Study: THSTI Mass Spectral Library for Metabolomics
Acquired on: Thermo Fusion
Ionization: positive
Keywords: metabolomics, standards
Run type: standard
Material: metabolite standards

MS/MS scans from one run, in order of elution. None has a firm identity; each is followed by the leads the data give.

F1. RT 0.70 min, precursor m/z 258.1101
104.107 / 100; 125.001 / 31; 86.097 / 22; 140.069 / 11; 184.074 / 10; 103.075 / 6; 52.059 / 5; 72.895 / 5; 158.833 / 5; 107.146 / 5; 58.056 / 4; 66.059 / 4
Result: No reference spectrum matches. Ranked ion formulas (unconfirmed): C10H21KNO4+ (61% of fragment height).

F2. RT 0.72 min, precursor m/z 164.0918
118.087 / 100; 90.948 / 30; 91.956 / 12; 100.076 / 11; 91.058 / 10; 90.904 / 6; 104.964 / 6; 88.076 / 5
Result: Tentatively Bicine, O=C(O)CN(CCO)CCO (C6H13NO4, [M+H]+). Class: Carboxylic acids and derivatives.
Candidates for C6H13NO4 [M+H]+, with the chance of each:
Bicine, O=C(O)CN(CCO)CCO: 0.64
not listed: 0.36
Assigned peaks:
88.076 = C4H10NO+ (C2H4O3 lost)
100.076 = C5H10NO+ (CH2O2 + H2O lost)
118.087 = C5H12NO2+ (CH2O2 lost)

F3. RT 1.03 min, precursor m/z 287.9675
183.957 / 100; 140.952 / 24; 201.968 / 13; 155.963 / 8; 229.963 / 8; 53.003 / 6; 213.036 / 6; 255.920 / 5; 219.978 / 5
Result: Likely inorganic or metal-containing ion.

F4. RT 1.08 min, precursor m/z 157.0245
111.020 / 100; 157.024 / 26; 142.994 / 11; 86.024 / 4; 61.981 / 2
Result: Tentatively Orotic acid, O=C(O)c1cc(O)nc(O)n1 or a related isomer (C5H4N2O4, [M+H]+).
Candidates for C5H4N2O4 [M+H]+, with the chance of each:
Orotic acid, O=C(O)c1cc(O)nc(O)n1: 0.46
not listed: 0.54
Assigned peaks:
86.024 = C3H4NO2+ (C2HNO2 lost)
111.020 = C4H3N2O2+ (CH2O2 lost)
157.024 = precursor

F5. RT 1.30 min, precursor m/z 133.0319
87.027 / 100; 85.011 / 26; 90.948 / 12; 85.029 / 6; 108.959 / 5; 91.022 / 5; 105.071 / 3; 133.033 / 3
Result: Likely formula C5H8O2S ([M+H]+, ion C5H9O2S+).
Candidates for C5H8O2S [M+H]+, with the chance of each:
3-methylsulfanyloxolan-2-one, CSC1CCOC1=O: 0.12
not listed: 0.88
Assigned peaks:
85.011 = C4H5S+ (CH4O2 lost)
85.029 = C4H5O2+ (CH4S lost)
87.027 = C4H7S+ (CH2O2 lost)
91.022 = C3H7OS+ (C2H2O lost)
133.033 = precursor

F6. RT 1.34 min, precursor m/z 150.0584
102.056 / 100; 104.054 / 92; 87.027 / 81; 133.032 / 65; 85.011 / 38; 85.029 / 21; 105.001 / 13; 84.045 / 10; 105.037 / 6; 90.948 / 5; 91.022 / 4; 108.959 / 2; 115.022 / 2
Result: Tentatively Methionine, CSCCC(N)C(=O)O (C5H11NO2S, [M+H]+). Class: Carboxylic acids and derivatives.
Candidates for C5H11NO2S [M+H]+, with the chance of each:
Methionine, CSCCC(N)C(=O)O: 0.61
not listed: 0.39
Assigned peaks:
84.045 = C4H6NO+ (CH6OS lost)
85.011 = C4H5S+ (CH7NO2 lost)
85.029 = C4H5O2+ (CH7NS lost)
87.027 = C4H7S+ (CH5NO2 lost)
91.022 = C3H7OS+ (C2H5NO lost)
102.056 = C4H8NO2+ (CH4S lost)
104.054 = C4H10NS+ (CH2O2 lost)
105.001 = C3H5O2S+ (C2H7N lost)
105.037 = C4H9OS+ (CH3NO lost)
133.032 = C5H9O2S+ (NH3 lost)

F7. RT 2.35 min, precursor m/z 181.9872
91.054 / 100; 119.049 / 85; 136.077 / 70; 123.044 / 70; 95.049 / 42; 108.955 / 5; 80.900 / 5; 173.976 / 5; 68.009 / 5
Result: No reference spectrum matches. No formula scored well.

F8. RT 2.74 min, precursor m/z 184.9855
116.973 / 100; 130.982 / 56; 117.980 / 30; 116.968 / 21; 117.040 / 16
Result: Likely inorganic or metal-containing ion.

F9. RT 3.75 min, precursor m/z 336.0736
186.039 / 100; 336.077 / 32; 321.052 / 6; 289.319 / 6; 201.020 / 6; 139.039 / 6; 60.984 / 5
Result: Tentatively 5'-Deoxy-5'-(methylsulfinyl)adenosine, C[S+]([O-])CC1OC(n2cnc3c(N)ncnc32)C(O)C1O (C11H15N5O4S, [M+Na]+). Class: 5'-deoxyribonucleosides. This ion alone may not settle the call.
Assigned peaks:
139.039 = C7H7O3+
186.039 = C6H5N5NaO+
336.077 = precursor

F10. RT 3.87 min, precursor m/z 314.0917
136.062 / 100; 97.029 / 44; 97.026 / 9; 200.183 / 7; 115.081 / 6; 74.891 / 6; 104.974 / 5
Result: Tentatively 5'-Deoxy-5'-(methylsulfinyl)adenosine, C[S+]([O-])CC1OC(n2cnc3c(N)ncnc32)C(O)C1O (C11H15N5O4S, [M+H]+). A better scan would help confirm this.
Candidates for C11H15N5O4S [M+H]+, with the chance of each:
5'-Deoxy-5'-(methylsulfinyl)adenosine, C[S+]([O-])CC1OC(n2cnc3c(N)ncnc32)C(O)C1O: 0.59
not listed: 0.41
Assigned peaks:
97.029 = C5H5O2+
136.062 = C5H6N5+

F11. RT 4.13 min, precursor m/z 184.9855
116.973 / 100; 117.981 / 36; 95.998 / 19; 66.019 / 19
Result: Likely inorganic or metal-containing ion.

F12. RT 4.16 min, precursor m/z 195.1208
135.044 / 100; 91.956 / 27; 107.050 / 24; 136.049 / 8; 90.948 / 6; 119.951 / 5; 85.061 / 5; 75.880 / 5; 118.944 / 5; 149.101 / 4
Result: The ion is C11H16NO2+. What was isolated is the M+1 isotope of that ion.

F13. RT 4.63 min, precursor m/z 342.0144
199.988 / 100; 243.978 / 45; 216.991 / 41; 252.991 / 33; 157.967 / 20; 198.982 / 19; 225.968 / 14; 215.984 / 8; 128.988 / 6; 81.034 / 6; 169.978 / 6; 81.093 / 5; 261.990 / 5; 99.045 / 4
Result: Likely inorganic or metal-containing ion.

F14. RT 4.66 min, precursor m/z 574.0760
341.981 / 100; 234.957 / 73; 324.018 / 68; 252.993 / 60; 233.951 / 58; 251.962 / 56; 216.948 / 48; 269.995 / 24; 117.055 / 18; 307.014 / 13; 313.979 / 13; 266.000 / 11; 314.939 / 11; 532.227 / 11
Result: Likely inorganic or metal-containing ion.

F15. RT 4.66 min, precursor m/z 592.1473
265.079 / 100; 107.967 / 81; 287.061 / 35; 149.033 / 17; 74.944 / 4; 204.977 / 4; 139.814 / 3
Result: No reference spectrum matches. No formula scored well.

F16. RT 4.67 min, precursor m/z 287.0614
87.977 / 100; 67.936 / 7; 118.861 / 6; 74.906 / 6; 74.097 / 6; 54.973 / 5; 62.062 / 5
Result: Likely inorganic or metal-containing ion.

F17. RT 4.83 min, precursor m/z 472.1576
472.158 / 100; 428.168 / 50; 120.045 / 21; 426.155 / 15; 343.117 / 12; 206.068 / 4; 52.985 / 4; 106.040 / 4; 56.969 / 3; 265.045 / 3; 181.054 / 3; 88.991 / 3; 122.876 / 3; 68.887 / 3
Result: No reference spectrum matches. No formula scored well. Losses from the precursor: CO2 to 428.168.

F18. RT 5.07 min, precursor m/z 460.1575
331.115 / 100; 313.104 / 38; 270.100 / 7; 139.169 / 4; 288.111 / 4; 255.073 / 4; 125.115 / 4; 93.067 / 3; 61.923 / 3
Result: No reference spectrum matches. No formula scored well. Losses from the precursor: C5H7NO3 to 331.115.

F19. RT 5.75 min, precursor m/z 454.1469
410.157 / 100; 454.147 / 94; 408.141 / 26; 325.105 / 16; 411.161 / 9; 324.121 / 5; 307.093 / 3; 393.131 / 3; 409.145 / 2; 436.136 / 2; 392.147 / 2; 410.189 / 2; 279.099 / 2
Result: Ion formula probably C22H25NNaO8+.
Assigned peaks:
324.121 = C17H19NNaO4+
325.105 = C17H18NaO5+
408.141 = C21H23NNaO6+ (CH2O2 lost)
410.157 = C21H25NNaO6+ (CO2 lost)
454.147 = precursor

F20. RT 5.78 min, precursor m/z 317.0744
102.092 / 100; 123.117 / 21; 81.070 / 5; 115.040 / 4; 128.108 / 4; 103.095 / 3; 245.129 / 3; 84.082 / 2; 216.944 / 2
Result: The ion is C13H14N2NaO6+. This ion alone may not settle the call.

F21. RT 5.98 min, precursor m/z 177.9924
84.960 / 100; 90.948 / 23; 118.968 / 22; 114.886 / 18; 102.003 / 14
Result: Likely inorganic or metal-containing ion.

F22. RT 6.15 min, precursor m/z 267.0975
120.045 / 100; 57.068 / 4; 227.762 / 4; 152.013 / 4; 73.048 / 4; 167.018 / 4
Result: Tentatively Aminobenzoyl-glutamate, Nc1ccc(C(=O)NC(CCC(=O)O)C(=O)O)cc1 (C12H14N2O5, [M+H]+). Class: Carboxylic acids and derivatives.
Candidates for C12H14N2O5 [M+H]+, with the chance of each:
Aminobenzoyl-glutamate, Nc1ccc(C(=O)NC(CCC(=O)O)C(=O)O)cc1: 0.56
not listed: 0.44
Assigned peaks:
120.045 = C7H6NO+

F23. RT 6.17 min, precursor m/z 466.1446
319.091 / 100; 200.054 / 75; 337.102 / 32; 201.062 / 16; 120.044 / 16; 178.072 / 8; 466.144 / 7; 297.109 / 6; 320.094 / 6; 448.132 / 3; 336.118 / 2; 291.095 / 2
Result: Tentatively Dihydrofolic acid, Nc1nc(=O)c2c([nH]1)NCC(CNc1ccc(C(=O)NC(CCC(=O)O)C(=O)O)cc1)=N2 (C19H21N7O6, [M+Na]+). Class: Carboxylic acids and derivatives.
Candidates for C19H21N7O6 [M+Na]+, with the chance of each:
Dihydrofolic acid, Nc1nc(=O)c2c([nH]1)NCC(CNc1ccc(C(=O)NC(CCC(=O)O)C(=O)O)cc1)=N2: 0.66
not listed: 0.34
Assigned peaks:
120.044 = C7H6NO+
200.054 = C7H7N5NaO+
201.062 = C6H9N4O4+
297.109 = C13H17N2O6+
337.102 = C14H14N6NaO3+
466.144 = precursor

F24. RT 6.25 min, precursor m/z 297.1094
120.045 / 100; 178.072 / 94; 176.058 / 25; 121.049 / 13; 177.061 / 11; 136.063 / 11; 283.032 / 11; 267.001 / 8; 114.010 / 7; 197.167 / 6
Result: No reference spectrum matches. No formula scored well.

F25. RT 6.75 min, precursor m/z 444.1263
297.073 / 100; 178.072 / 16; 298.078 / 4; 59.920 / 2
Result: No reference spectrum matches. Ranked ion formulas (unconfirmed): C18H26N3O6S2+ (63% of fragment height).

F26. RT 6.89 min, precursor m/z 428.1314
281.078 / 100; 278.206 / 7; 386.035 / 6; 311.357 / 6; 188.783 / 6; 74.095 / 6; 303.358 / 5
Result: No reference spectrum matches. No formula scored well.

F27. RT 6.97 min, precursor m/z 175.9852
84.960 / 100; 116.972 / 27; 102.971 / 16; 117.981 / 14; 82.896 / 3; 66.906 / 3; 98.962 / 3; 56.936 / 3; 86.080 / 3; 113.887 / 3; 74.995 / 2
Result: Likely inorganic or metal-containing ion.

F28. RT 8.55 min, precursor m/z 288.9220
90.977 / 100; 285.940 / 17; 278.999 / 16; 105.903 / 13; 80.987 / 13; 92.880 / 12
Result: Likely inorganic or metal-containing ion.

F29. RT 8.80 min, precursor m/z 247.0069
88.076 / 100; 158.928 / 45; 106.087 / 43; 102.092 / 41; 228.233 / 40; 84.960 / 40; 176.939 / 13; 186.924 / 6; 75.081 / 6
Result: Likely inorganic or metal-containing ion. A better scan would help confirm this.

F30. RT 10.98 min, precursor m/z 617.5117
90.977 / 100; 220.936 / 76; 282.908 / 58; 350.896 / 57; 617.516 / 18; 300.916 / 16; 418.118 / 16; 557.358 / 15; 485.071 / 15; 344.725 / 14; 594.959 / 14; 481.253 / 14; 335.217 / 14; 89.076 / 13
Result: Likely inorganic or metal-containing ion.

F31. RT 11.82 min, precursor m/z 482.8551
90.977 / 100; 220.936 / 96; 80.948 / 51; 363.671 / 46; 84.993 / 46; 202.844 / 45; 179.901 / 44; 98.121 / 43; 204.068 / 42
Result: Likely inorganic or metal-containing ion.
